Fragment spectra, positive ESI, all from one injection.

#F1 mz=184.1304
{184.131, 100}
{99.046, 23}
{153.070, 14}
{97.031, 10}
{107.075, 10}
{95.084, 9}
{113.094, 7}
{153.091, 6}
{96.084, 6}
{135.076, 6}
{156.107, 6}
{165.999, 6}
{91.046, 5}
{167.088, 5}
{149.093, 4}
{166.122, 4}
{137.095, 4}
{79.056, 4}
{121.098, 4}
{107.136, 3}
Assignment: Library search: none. No formula scored well. Precursor loses H2O + NH3 to 149.093. Elutes at 208 s.

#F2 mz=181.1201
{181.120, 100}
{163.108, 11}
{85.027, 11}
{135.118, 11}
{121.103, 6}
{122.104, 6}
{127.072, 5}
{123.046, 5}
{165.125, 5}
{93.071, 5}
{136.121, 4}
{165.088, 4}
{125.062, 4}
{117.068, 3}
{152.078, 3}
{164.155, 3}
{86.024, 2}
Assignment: Ion formula probably C11H17O2+. This scan alone may not settle the call. Elutes at 223 s.

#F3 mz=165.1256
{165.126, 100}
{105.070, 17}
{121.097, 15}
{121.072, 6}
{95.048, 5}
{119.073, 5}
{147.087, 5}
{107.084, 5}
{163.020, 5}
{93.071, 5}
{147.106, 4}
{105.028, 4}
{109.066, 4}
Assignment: Ion formula probably C11H17O+. Elutes at 225 s.

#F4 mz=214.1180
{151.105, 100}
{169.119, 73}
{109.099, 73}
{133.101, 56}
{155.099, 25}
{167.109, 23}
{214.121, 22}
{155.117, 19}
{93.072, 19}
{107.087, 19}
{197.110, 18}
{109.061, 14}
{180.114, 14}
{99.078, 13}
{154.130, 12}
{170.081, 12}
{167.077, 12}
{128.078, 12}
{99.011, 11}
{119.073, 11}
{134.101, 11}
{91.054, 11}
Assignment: The ion is C12H17NNaO+. This ion alone may not settle the call. Some main peaks are unassigned, so the spectrum may be mixed. Elutes at 230 s.

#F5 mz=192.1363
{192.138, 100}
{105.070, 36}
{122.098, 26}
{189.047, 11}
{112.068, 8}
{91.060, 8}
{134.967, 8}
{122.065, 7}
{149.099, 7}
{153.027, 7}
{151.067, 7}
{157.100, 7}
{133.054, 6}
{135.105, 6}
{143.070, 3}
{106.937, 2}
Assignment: Tentatively C4 0 N-Acyl 2-phenylethylamine, CCCC(=O)NCCc1ccccc1 (C12H17NO, [M+H]+). Elutes at 231 s.
Assigned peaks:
- 105.070 C8H9+ (loss of C4H9NO)
- 122.098 C8H12N+ (loss of C4H6O)
- 157.100 C12H13+ (loss of H2O + NH3)
- 192.138 precursor
Candidates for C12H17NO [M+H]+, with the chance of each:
- C4 0 N-Acyl 2-phenylethylamine, CCCC(=O)NCCc1ccccc1 56%
- other 44%

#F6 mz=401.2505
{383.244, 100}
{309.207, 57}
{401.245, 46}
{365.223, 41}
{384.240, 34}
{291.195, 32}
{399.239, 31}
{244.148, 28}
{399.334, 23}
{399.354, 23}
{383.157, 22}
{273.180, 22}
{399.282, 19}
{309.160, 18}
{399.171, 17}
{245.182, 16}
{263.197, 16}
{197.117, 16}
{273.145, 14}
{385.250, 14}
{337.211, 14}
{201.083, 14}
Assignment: Ion formula probably C21H37O7+. This scan alone may not settle the call. Elutes at 271 s.

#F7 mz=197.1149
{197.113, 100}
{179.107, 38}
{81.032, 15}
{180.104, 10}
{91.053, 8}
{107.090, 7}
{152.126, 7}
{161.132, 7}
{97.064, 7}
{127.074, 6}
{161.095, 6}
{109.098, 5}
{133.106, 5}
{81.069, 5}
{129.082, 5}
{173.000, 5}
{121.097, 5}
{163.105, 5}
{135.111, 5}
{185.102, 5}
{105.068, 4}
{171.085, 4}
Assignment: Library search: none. Candidate ion formulas, none certain: C11H17O3+ 0.61. Top candidate: [M+H]+ of C11H16O3. Under C11H17O3+: assigned ions: 179.107 C11H15O2+, 161.095 C11H13O+, 127.074 C7H11O2+, 105.068 C8H9+, 97.064 C6H9O+, 91.053 C7H7+, 81.069 C6H9+, 81.032 C5H5O+. Precursor loses 2 H2O to 161.095. Elutes at 305 s.

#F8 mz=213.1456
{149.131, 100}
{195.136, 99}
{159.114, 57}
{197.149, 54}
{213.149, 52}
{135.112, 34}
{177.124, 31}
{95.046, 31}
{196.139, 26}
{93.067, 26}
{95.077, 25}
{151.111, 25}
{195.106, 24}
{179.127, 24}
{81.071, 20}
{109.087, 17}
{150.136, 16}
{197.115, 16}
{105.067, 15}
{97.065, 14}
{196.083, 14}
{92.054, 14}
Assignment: The ion is C12H21O3+. This scan alone may not settle the call. Some main peaks are unassigned, so the spectrum may be mixed. Elutes at 310 s.

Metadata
Organism: Homo sapiens
Acquired on: maXis
Extract: 80% methanol
Clinical group: deceased
Method: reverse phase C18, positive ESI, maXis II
Treatment: decomposition of donor body outdoors
Material: skin swab
Data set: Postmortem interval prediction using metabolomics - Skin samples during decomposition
